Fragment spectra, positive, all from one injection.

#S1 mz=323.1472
dominant (> 50 %): 323.1471 [precursor]
major (20–50 %): 265.1052 [C12H18NaO5+]
minor (5–20 %): 93.0701 [C7H9+]; 95.0857 [C7H11+]; 107.0858 [C8H11+]; 121.1013 [C9H13+]; 123.0421 [C5H8NaO2+]; 123.0805; 137.0583 [C6H10NaO2+]; 159.1169 [C12H15+]; 177.0896 [C9H14NaO2+]; 193.0837 [C9H14NaO3+]; 209.0787 [C9H14NaO4+]; 235.1310 [C12H20NaO3+]; 237.1101 [C11H18NaO4+]; 305.1740
trace (≤ 5 %): 97.0649 [C6H9O+]; 137.0962 [C9H13O+]
Annotation?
Ion formula probably C15H24NaO6+. Observed at 8.9 min.

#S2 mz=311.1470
dominant (> 50 %): 101.0599 [C5H9O2+]; 123.0417 [C5H8NaO2+]; 129.0547 [C6H9O3+]; 237.1102 [C11H18NaO4+]; 311.1472 [precursor]
major (20–50 %): 97.0651 [C6H9O+]; 109.0649 [C7H9O+]; 123.0807; 137.0579 [C6H10NaO2+]; 179.0681 [C8H12NaO3+]; 181.0840 [C8H14NaO3+]; 193.0839 [C9H14NaO3+]; 223.0955; 233.1535; 251.1643; 261.1486; 279.1602
minor (5–20 %): 165.1275 [C11H17O+]
What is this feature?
Likely formula C14H24O6 ([M+Na]+, ion C14H24NaO6+). Observed at 8.9 min.

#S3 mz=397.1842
dominant (> 50 %): 123.0418 [C5H8NaO2+]; 209.0788 [C9H14NaO4+]; 237.1096 [C11H18NaO4+]
major (20–50 %): 193.0840 [C9H14NaO3+]; 267.1201 [C12H20NaO5+]
minor (5–20 %): 93.0703 [C7H9+]; 97.0648 [C6H9O+]; 101.0599 [C5H9O2+]; 107.0859 [C8H11+]; 109.0650 [C7H9O+]; 109.1013 [C8H13+]; 121.0629 [C6H10NaO+]; 137.0573 [C6H10NaO2+]; 157.1010 [C12H13+]; 177.0900; 179.0680 [C8H12NaO3+]; 207.0991 [C10H16NaO3+]; 361.2018
What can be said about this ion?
Likely formula C18H30O8 ([M+Na]+, ion C18H30NaO8+). Observed at 8.9 min.

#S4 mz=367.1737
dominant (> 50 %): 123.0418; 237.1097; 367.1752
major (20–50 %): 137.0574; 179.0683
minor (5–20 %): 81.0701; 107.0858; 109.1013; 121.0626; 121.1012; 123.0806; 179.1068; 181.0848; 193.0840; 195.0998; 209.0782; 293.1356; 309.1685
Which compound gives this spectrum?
By mass alone: 121.1012 C9H13+, 109.1013 C8H13+, 107.0858 C8H11+, 81.0701 C6H9+. Observed at 8.9 min.

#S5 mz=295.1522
dominant (> 50 %): 237.1100 [C11H18NaO4+]; 295.1520 [precursor]
major (20–50 %): 90.9768; 123.0418 [C5H8NaO2+]; 179.0682 [C8H12NaO3+]; 195.0996 [C9H16NaO3+]
minor (5–20 %): 97.0649 [C6H9O+]; 107.0856 [C8H11+]; 119.0857 [C9H11+]; 121.1012 [C9H13+]; 123.0809; 137.0581 [C6H10NaO2+]; 158.9642; 175.1116 [C12H15O+]; 179.1062 [C11H15O2+]; 181.0842 [C8H14NaO3+]; 207.0997 [C10H16NaO3+]; 235.1315 [C12H20NaO3+]
Best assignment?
Ion formula probably C14H24NaO5+. Observed at 8.9 min.

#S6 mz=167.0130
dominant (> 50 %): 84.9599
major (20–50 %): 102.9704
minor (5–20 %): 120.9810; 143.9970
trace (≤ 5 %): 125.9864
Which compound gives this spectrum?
Likely inorganic or metal-containing ion. Observed at 8.9 min.

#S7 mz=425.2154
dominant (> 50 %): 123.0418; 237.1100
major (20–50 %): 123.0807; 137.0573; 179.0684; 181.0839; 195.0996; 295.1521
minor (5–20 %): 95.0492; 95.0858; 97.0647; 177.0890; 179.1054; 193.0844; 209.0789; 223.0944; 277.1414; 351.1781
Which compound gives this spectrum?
By mass alone: 97.0647 C6H9O+, 95.0858 C7H11+, 95.0492 C6H7O+. Ranked ion formulas (unconfirmed): C20H34NaO8+, score 0.12. Observed at 8.9 min.

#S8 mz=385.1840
dominant (> 50 %): 123.0418 [C5H8NaO2+]; 237.1097 [C11H18NaO4+]
major (20–50 %): 137.0574 [C6H10NaO2+]; 197.0785 [C8H14NaO4+]; 311.1470 [C14H24NaO6+]
minor (5–20 %): 95.0856 [C7H11+]; 97.0651 [C6H9O+]; 109.0648 [C7H9O+]; 109.1014 [C8H13+]; 119.0854 [C9H11+]; 123.0806; 165.0909 [C10H13O2+]; 177.0896 [C9H14NaO2+]; 179.0684 [C8H12NaO3+]; 179.1049 [C9H16NaO2+]; 181.0839 [C8H14NaO3+]; 193.0838 [C9H14NaO3+]; 255.1209 [C11H20NaO5+]
What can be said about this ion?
Ion formula probably C17H30NaO8+. Observed at 9.0 min.

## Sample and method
Source given for the study: environmental samples
Instrument: Q Exactive
Study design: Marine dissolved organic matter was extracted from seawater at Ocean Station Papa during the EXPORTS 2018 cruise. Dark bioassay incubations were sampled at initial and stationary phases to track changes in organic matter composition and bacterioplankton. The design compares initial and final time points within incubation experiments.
Setting: dark incubation experiment
Material: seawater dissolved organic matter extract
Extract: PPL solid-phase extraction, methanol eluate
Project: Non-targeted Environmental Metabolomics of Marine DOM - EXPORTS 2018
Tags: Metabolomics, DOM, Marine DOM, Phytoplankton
